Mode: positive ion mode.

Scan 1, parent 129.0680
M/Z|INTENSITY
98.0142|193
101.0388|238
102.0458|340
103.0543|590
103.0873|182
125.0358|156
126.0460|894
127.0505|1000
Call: Low-mass fragments fit 103.0543 C8H7+. Observed at 304 s.

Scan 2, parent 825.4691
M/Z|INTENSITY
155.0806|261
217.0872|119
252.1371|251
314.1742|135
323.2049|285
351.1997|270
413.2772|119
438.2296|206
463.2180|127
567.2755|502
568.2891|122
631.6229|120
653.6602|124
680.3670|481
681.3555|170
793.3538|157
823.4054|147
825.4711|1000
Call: Ion formula probably C38H65N8O12+. This ion alone may not settle the call. Confidence 0.66. Observed at 254 s.
Assigned peaks: m/z 825.4711 C38H65N8O12+ precursor; m/z 568.2891 C21H42N7O11+; m/z 413.2772 C25H37N2O3+; m/z 314.1742 C19H24NO3+; m/z 252.1371 C17H18NO+; m/z 155.0806 C7H11N2O2+

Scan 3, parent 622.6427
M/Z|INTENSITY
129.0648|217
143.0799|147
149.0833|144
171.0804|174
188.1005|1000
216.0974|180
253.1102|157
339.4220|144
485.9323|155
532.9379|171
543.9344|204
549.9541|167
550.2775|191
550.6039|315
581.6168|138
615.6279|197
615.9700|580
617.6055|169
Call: Low-mass fragments fit 143.0799 C6H11N2O2+, 129.0648 C5H9N2O2+. Observed at 325 s.

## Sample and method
Organism or sample type: Homo sapiens
Acquired on: maXis
This injection: material: sputum; clinical group: cystic fibrosis; extract: ethyl acetate and methanol; method: Bruker maXis Impact II, C18 reversed-phase LC-MS/MS
Project: Longitudinal CF Sputum Samples
MassIVE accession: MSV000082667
